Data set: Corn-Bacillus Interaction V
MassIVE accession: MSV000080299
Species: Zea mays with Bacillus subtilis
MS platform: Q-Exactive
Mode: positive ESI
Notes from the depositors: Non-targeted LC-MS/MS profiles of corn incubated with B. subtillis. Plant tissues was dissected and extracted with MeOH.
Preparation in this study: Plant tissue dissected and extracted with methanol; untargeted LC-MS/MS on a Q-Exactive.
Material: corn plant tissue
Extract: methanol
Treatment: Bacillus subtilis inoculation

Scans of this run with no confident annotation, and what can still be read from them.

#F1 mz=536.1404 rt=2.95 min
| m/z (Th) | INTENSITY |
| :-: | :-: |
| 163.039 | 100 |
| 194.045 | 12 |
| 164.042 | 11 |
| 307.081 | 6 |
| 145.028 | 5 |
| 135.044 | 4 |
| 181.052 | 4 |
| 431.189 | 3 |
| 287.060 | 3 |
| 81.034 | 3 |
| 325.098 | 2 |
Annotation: Ion C24H26NO13+, likely [M+NH4]+ of C24H22O13; structure open.
Peak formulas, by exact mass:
  145.028 C9H5O2+
  163.039 C9H7O3+
  194.045 C9H8NO4+
  307.081 C15H15O7+

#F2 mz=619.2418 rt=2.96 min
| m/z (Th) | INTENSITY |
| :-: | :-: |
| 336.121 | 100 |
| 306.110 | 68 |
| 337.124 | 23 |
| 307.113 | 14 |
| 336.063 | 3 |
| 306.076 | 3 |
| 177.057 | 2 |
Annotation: Best ion formula, uncertain: C35H36N2NaO7+.
Peak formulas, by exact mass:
  306.110 C17H17NNaO3+
  336.121 C18H19NNaO4+

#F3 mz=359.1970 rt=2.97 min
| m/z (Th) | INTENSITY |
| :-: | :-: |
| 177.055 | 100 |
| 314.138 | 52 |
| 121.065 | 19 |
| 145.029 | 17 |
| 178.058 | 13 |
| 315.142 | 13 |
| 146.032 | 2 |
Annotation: Formula candidates: C20H27N2O4+ 0.75. Top candidate: [M+H]+ of C20H26N2O4. Assuming C20H27N2O4+: peaks explained: 314.138 C18H20NO4+, 177.055 C10H9O3+, 145.029 C9H5O2+, 121.065 C8H9O+. Losses from the precursor: C2H7N to 314.138.

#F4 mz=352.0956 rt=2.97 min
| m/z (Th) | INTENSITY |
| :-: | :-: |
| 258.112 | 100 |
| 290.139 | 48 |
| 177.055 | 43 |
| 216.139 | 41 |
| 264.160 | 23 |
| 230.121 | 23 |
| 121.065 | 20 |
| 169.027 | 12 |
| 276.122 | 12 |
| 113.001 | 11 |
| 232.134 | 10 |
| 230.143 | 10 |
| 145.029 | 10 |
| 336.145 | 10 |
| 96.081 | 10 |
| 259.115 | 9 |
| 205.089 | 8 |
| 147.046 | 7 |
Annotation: By mass alone: 121.065 C8H9O+, 96.081 C6H10N+.

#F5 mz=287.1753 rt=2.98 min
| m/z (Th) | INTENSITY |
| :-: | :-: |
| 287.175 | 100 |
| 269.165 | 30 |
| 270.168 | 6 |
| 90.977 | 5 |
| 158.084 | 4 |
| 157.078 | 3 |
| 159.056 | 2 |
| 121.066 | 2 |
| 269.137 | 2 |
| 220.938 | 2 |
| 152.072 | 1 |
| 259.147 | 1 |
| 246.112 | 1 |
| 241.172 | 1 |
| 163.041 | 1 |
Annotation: Best ion formula, uncertain: C17H23N2O2+.
Peak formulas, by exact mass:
  158.084 C10H10N2+•
  159.056 C9H7N2O+ (loss of C8H16O)
  269.165 C17H21N2O+ (loss of H2O)
  287.175 precursor

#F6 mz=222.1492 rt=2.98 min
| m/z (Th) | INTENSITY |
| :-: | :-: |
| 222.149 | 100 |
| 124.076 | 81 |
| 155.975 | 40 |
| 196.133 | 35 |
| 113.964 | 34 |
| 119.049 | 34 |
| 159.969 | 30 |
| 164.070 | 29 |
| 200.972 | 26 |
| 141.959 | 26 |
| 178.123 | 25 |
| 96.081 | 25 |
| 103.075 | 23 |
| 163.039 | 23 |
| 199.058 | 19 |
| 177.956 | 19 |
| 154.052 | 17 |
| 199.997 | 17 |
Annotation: Composition C13H20NO2+; not identified further. This ion alone may not settle the call.

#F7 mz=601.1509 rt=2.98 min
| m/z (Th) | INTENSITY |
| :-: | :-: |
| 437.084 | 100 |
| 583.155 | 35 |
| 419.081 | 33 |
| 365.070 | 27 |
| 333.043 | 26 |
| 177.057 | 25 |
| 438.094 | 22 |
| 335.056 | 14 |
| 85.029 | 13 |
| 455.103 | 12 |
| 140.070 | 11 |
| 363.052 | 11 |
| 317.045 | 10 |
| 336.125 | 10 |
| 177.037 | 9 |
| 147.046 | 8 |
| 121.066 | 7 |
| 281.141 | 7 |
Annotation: Tentatively Vitexin-2''-O-rhamnoside, CC1OC(OC2C(c3c(O)cc(O)c4c(=O)cc(-c5ccc(O)cc5)oc34)OC(CO)C(O)C2O)C(O)C(O)C1O or a related isomer (C27H30O14, [M+Na]+).
Possible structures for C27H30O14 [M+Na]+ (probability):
  Vitexin-2''-O-rhamnoside, CC1OC(OC2C(c3c(O)cc(O)c4c(=O)cc(-c5ccc(O)cc5)oc34)OC(CO)C(O)C2O)C(O)C(O)C1O: 0.13
  not listed: 0.87
Peak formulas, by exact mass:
  85.029 C4H5O2+
  121.066 C8H9O+
  177.037 C4H10NaO6+
  333.043 C10H14NaO11+
  335.056 C19H11O6+
  363.052 C11H16NaO12+
  437.084 C21H18NaO9+ (loss of C6H12O5)
  438.094 C21H19NaO9+•

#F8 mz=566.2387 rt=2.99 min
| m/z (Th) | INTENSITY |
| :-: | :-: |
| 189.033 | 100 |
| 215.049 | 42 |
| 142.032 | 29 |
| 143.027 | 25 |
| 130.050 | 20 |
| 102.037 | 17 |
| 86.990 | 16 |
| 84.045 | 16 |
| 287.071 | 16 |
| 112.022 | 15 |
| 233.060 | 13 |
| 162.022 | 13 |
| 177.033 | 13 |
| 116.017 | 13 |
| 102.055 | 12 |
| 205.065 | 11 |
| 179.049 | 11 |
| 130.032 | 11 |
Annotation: Best ion formula, uncertain: C23H40N3O11S+.
Peak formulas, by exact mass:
  84.045 C4H6NO+
  86.990 C3H3OS+
  102.037 C4H8NS+
  102.055 C4H8NO2+
  112.022 C5H6NS+
  116.017 C4H6NOS+
  130.032 C5H8NOS+
  130.050 C5H8NO3+
  142.032 C6H8NOS+
  143.027 C5H7N2OS+
  162.022 C5H8NO3S+

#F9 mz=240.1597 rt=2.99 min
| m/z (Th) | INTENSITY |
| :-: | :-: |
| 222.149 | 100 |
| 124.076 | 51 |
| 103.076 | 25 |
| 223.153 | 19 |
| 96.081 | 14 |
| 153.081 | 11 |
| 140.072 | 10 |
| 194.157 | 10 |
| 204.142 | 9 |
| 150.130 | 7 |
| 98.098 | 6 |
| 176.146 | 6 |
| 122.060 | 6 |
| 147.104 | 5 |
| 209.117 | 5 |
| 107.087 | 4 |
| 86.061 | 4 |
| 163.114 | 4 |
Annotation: Ion C13H22NO3+, likely [M+H]+ of C13H21NO3; structure open. A better scan would help confirm this.
Peak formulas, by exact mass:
  96.081 C6H10N+ (loss of C7H12O3)
  103.076 C5H11O2+ (loss of C8H11NO)
  122.060 C7H8NO+ (loss of C6H14O2)
  124.076 C7H10NO+ (loss of C6H12O2)
  209.117 C12H17O3+ (loss of CH5N)
  222.149 C13H20NO2+ (loss of H2O)

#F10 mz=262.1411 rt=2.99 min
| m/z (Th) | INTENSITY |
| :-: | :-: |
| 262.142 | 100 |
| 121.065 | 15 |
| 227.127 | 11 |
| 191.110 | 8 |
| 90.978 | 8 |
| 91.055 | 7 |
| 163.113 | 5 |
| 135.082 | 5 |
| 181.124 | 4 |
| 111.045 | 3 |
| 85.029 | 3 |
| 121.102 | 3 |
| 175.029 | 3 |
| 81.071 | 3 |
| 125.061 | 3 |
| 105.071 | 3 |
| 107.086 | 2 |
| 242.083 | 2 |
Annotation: Composition C13H21NNaO3+; not identified further. This ion alone may not settle the call.

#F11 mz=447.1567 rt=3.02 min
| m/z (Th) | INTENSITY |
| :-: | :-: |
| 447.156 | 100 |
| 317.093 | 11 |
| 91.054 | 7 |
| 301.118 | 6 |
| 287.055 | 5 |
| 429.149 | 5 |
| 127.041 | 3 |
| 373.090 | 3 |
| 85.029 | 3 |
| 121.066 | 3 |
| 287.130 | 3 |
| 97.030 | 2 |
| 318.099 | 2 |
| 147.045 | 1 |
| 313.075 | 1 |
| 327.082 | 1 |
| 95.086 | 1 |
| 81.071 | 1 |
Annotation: Best ion formula, uncertain: C20H28N2NaO6S+.
Peak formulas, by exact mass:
  81.071 C6H9+
  85.029 C4H5O2+
  91.054 C7H7+
  95.086 C7H11+
  287.055 C10H16NaO6S+ (loss of C10H12N2)
  313.075 C14H17O6S+ (loss of C6H11N2Na)
  317.093 C14H18N2NaO3S+ (loss of C6H10O3)
  327.082 C16H16NaO6+ (loss of C4H12N2S)
  447.156 precursor

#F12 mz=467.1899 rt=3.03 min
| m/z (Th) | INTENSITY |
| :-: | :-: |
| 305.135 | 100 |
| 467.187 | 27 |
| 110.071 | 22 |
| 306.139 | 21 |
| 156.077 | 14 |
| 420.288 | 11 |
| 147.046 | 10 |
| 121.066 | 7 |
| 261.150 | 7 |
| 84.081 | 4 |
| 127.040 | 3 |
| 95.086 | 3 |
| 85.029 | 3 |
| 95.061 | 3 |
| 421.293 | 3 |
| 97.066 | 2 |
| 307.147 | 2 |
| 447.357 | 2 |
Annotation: Ion C21H32NaO10+, likely [M+Na]+ of C21H32O10; structure open. A better scan would help confirm this.
Peak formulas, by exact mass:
  305.135 C15H22NaO5+ (loss of C6H10O5)
  467.187 precursor

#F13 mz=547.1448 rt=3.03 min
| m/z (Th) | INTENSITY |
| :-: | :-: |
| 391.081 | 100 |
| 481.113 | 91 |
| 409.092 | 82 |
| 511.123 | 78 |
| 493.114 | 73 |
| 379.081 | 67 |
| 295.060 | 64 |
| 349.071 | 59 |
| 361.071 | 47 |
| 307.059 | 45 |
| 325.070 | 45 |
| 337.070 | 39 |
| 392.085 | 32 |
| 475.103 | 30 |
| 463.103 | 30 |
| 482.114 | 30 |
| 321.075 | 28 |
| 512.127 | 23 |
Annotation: Composition C26H27O13+; not identified further.
Peak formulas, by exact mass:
  295.060 C17H11O5+
  307.059 C18H11O5+
  321.075 C19H13O5+
  325.070 C18H13O6+
  337.070 C19H13O6+
  349.071 C20H13O6+ (loss of C6H14O7)
  379.081 C21H15O7+ (loss of C5H12O6)
  409.092 C22H17O8+ (loss of C4H10O5)
  463.103 C25H19O9+ (loss of CH8O4)
  475.103 C26H19O9+ (loss of H8O4)
  481.113 C25H21O10+ (loss of CH6O3)
  493.114 C26H21O10+ (loss of 3 H2O)
  511.123 C26H23O11+ (loss of 2 H2O)

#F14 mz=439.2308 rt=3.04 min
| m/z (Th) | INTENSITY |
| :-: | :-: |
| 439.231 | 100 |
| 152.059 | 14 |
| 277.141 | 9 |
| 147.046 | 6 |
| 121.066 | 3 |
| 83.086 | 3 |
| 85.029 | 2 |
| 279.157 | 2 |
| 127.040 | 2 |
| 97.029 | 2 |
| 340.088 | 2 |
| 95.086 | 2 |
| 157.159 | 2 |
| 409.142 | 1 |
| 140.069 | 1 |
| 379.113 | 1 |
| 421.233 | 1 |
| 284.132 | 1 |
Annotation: By mass alone: 157.159 C10H21O+, 97.029 C5H5O2+, 95.086 C7H11+, 85.029 C4H5O2+, 83.086 C6H11+.

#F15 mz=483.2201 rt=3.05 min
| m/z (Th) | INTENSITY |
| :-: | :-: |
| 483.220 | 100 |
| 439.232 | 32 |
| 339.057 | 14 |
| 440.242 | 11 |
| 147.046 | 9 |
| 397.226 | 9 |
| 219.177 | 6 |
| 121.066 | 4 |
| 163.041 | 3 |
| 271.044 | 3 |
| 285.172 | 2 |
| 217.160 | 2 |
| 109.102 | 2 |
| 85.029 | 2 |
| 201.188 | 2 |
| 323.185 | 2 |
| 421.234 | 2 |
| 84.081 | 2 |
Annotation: Best ion formula, uncertain: C22H36NaO10+. A better scan would help confirm this.
